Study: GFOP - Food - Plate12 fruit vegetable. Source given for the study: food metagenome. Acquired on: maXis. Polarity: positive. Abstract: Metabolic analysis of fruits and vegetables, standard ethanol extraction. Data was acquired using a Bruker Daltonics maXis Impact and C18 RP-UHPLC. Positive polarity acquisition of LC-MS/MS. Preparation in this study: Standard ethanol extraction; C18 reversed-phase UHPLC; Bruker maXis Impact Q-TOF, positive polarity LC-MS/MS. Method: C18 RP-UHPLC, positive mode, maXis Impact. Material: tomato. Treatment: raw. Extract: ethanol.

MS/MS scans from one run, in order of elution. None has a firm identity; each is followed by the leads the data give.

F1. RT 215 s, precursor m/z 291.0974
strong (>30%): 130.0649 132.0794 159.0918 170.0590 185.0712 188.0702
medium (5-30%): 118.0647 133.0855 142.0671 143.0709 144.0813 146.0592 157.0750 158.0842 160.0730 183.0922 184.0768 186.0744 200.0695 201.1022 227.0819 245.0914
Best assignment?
Tentatively Malonyltryptophan, O=C(O)CC(=O)NC(Cc1c[nH]c2ccccc12)C(=O)O (C14H14N2O5, [M+H]+). (p = 0.66).
Structure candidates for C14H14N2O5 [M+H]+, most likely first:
- Malonyltryptophan, O=C(O)CC(=O)NC(Cc1c[nH]c2ccccc12)C(=O)O 0.66
- none of these 0.34
Annotated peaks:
- 118.0647 = C8H8N+
- 130.0649 = C9H8N+
- 143.0709 = C7H11O3+
- 144.0813 = C10H10N+
- 146.0592 = C9H8NO+
- 157.0750 = C10H9N2+
- 159.0918 = C10H11N2+
- 170.0590 = C11H8NO+
- 183.0922 = C12H11N2+
- 185.0712 = C11H9N2O+
- 188.0702 = C11H10NO2+
- 200.0695 = C12H10NO2+
- 201.1022 = C12H13N2O+
- 227.0819 = C13H11N2O2+
- 245.0914 = C13H13N2O3+

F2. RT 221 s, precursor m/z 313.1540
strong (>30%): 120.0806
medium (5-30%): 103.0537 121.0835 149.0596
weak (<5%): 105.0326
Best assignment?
[M+H]+ of C18H20N2O3; a weak lead is Phe-Phe, NC(Cc1ccccc1)C(=O)NC(Cc1ccccc1)C(=O)O or something close to it. (p = 0.64).
Structure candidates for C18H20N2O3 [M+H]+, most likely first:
- Phe-Phe, NC(Cc1ccccc1)C(=O)NC(Cc1ccccc1)C(=O)O 0.64
- NC(Cc1ccccc1)C(=O)NCCOC(=O)c1ccccc1 (in silico) 0.04
- none of these 0.32
Annotated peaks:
- 103.0537 = C8H7+
- 105.0326 = C7H5O+
- 120.0806 = C8H10N+
- 149.0596 = C9H9O2+

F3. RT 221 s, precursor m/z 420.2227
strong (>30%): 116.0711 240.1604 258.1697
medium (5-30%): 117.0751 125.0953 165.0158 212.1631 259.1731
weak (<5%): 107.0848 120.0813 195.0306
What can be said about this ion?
C19H34NO9+; most likely C19H33NO9 as [M+H]+. No structure assigned. Likely class: Fatty Acyls. (p = 0.90).
Annotated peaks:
- 107.0848 = C8H11+
- 116.0711 = C5H10NO2+
- 120.0813 = C8H10N+
- 125.0953 = C8H13O+
- 240.1604 = C13H22NO3+
- 258.1697 = C13H24NO4+

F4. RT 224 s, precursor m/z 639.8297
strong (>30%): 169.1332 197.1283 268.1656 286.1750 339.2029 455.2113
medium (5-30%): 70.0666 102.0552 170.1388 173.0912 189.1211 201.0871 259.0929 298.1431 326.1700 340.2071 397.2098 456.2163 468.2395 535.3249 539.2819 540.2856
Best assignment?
Small ions: 173.0912 C7H13N2O3+, 102.0552 C4H8NO2+. Formula: undetermined. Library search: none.

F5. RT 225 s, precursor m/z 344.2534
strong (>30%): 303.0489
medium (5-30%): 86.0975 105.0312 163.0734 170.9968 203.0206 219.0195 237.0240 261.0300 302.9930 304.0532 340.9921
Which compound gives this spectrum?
Ion formula probably C17H34N3O4+. This scan alone may not settle the call. Some main peaks are unassigned, so the spectrum may be mixed.

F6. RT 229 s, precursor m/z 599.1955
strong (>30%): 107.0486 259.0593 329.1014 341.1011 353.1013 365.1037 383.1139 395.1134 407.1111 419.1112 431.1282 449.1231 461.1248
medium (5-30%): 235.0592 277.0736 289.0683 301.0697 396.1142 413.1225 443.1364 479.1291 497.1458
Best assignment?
Likely Phloretin + C-Hex, C-Hex, O=C(CCc1ccc(O)cc1)c1c(O)c(C2OC(CO)C(O)C(O)C2O)c(O)c(C2OC(CO)C(O)C(O)C2O)c1O (C27H34O15, [M+H]+).

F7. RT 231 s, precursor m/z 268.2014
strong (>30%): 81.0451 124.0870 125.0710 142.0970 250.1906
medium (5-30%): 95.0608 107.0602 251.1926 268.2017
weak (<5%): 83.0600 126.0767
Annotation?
Tentatively CCCCCCCC(=O)NC(CO)Cc1cnc[nH]1 (C14H25N3O2, [M+H]+). (p = 0.64).
Structure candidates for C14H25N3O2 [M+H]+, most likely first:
- CCCCCCCC(=O)NC(CO)Cc1cnc[nH]1 0.64
- none of these 0.36
Annotated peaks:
- 81.0451 = C4H5N2+
- 83.0600 = C4H7N2+
- 95.0608 = C5H7N2+
- 107.0602 = C6H7N2+
- 124.0870 = C6H10N3+
- 125.0710 = C6H9N2O+
- 142.0970 = C6H12N3O+
- 250.1906 = C14H24N3O+
- 268.2017 = precursor

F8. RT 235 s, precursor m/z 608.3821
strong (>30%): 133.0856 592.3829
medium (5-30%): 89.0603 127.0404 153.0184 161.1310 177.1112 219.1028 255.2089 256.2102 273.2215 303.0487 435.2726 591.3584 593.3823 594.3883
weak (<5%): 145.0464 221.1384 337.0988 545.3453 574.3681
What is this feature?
Composition C26H58NO14+; not identified further. This scan alone may not settle the call. Some main peaks are unassigned, so the spectrum may be mixed.

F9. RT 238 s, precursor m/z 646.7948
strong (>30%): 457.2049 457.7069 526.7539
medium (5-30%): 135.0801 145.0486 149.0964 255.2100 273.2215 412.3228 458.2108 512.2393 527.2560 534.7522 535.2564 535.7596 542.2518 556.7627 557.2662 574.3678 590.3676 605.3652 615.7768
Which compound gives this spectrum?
Small ions: 149.0964 C10H13O+. Formula: undetermined. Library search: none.

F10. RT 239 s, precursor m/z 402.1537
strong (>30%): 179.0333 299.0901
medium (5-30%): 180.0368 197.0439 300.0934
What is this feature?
Ion formula probably C21H24NO7+. (p = 0.69).
Annotated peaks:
- 179.0333 = C9H7O4+
- 197.0439 = C9H9O5+
- 299.0901 = C17H15O5+

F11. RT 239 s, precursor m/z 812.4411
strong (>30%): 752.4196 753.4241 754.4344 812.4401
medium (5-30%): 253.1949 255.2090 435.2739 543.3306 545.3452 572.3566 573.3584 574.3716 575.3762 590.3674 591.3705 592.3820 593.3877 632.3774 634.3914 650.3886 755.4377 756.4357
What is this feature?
Losses from the precursor: C2H4O2 to 752.4196, C6H12O6 to 632.3774. Formula: undetermined. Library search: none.

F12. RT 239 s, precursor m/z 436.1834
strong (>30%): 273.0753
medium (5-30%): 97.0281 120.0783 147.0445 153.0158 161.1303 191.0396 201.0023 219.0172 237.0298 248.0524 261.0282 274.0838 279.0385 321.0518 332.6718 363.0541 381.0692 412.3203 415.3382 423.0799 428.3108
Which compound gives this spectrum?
Formula: undetermined. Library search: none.

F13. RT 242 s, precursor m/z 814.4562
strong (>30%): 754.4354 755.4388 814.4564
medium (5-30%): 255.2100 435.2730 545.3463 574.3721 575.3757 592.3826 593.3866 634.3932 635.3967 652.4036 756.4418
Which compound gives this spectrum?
Losses from the precursor: C2H4O2 to 754.4354, C6H12O6 to 634.3932. Formula: undetermined. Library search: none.

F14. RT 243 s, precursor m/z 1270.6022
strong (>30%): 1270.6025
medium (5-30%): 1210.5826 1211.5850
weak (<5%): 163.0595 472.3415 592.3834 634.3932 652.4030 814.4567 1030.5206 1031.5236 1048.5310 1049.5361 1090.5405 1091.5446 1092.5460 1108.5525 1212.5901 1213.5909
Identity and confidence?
C58H96NO29+; most likely C58H95NO29 as [M+H]+. No structure assigned. (p = 0.89).
Structure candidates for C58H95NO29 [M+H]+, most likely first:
- Esculeoside A, CC(=O)OC1CC(COC2OC(CO)C(O)C(O)C2O)CNC12OC1CC3C4CCC5CC(OC6OC(CO)C(OC7OC(CO)C(O)C(OC8OCC(O)C(O)C8O)C7OC7OC(CO)C(O)C(O)C7O)C(O)C6O)CCC5(C)C4CCC3(C)C1C2C 0.47
- CC(=O)OC1C(OC2OC(CO)C(O)C(O)C2O)C(C)CNC12OC1CC3C4CCC5CC(OC6OC(CO)C(OC7OC(CO)C(O)C(OC8OCC(O)C(O)C8O)C7OC7OC(CO)C(O)C(O)C7O)C(O)C6O)CCC5(C)C4CCC3(C)C1C2C 0.09
- CC(=O)OC1CC(COC2OC(CO)C(O)C(O)C2O)CNC12OC1CC3C4CCC5CC(OC6OC(CO)C(OC7OC(CO)C(OC8OCC(O)C(O)C8O)C(O)C7OC7OC(CO)C(O)C(O)C7O)C(O)C6O)CCC5(C)C4CCC3(C)C1C2C 0.09
- CC(=O)OC1CC(COC2OC(CO)C(O)C(O)C2O)CNC12OC1CC3C4CCC5CC(OC6OC(CO)C(OC7OC(CO)C(O)C(O)C7OC7OC(CO)C(O)C(OC8OCC(O)C(O)C8O)C7O)C(O)C6O)CCC5(C)C4CCC3(C)C1C2C 0.06
- none of these 0.29
Annotated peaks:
- 163.0595 = C6H11O5+
- 472.3415 = C29H46NO4+
- 814.4567 = C41H68NO15+
- 1030.5206 = C50H80NO21+
- 1031.5236 = C47H83O24+
- 1048.5310 = C50H82NO22+
- 1090.5405 = C52H84NO23+
- 1108.5525 = C52H86NO24+
- 1210.5826 = C56H92NO27+
- 1270.6025 = precursor

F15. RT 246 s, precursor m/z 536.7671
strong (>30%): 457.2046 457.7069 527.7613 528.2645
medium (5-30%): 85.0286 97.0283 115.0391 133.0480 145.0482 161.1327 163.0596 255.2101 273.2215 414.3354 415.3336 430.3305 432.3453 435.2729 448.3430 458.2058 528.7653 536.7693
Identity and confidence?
Small ions: 161.1327 C12H17+, 115.0391 C5H7O3+, 85.0286 C4H5O2+. Formula: undetermined. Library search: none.

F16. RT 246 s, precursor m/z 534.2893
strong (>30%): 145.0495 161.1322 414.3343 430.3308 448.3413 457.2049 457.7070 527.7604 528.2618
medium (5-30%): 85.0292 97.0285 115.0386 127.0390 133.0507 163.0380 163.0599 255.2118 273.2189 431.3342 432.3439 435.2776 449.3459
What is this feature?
Small ions: 161.1322 C12H17+, 127.0390 C6H7O3+, 115.0386 C5H7O3+, 97.0285 C5H5O2+, 85.0292 C4H5O2+. Formula: undetermined. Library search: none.

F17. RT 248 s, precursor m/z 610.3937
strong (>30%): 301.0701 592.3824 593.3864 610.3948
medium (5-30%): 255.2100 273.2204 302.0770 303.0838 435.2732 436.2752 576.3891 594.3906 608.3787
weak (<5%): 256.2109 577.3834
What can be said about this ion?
Losses from the precursor: H2O to 592.3824. Candidate ion formulas, none certain: C31H57NNaO9+, score 0.25. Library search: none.

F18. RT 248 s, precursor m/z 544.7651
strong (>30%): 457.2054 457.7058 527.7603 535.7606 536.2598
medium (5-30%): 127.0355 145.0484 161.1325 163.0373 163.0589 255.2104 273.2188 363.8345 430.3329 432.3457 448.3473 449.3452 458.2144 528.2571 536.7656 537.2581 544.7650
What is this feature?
Small ions: 161.1325 C12H17+. Formula: undetermined. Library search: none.

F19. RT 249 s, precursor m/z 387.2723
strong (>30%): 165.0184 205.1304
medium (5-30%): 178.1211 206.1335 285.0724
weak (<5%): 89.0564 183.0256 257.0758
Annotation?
Ion formula probably C20H36N4NaO2+. (p = 0.78).
Annotated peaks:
- 205.1304 = C10H18N2NaO+

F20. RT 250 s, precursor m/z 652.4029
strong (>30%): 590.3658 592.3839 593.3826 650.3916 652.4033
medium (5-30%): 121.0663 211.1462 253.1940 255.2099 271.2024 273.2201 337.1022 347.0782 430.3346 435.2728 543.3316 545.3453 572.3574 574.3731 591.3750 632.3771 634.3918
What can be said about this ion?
C35H58NO10+; most likely C35H57NO10 as [M+H]+. No structure assigned. This scan alone may not settle the call. (p = 0.75).
Structure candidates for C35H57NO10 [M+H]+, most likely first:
- CC(=O)OC1CC(CO)CNC12OC1CC3C4CCC5CC(OC6OC(CO)C(O)C(O)C6O)CCC5(C)C4CCC3(C)C1C2C (in silico) 0.11
- none of these 0.89
Annotated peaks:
- 253.1940 = C19H25+
- 255.2099 = C19H27+
- 273.2201 = C19H29O+
- 435.2728 = C25H39O6+
- 543.3316 = C32H47O7+
- 545.3453 = C32H49O7+
- 572.3574 = C33H50NO7+
- 574.3731 = C33H52NO7+
- 590.3658 = C33H52NO8+
- 591.3750 = C33H53NO8+•
- 592.3839 = C33H54NO8+
- 634.3918 = C35H56NO9+
- 652.4033 = precursor

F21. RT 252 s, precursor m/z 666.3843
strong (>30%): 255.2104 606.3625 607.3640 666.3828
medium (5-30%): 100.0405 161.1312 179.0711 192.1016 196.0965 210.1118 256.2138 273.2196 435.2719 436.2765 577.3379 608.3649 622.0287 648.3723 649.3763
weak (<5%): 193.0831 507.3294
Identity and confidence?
Ion formula probably C35H56NO11+. (p = 0.59).
Structure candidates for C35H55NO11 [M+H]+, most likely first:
- CC(=O)OC1CC(C(=O)O)CNC12OC1CC3C4CCC5CC(OC6OC(CO)C(O)C(O)C6O)CCC5(C)C4CCC3(C)C1C2C (in silico) 0.11
- none of these 0.89
Annotated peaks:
- 179.0711 = C10H11O3+
- 192.1016 = C11H14NO2+
- 196.0965 = C10H14NO3+
- 210.1118 = C11H16NO3+
- 255.2104 = C19H27+
- 435.2719 = C25H39O6+
- 507.3294 = C29H47O7+
- 577.3379 = C32H49O9+
- 606.3625 = C33H52NO9+
- 648.3723 = C35H54NO10+
- 666.3828 = precursor

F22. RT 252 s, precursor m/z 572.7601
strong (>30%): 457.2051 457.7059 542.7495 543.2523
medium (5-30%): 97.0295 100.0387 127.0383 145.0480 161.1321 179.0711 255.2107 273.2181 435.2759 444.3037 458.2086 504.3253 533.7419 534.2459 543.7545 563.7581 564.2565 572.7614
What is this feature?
Losses from the precursor: CH2O to 542.7495. Small ions: 161.1321 C12H17+, 100.0387 C4H6NO2+. Formula: undetermined. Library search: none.
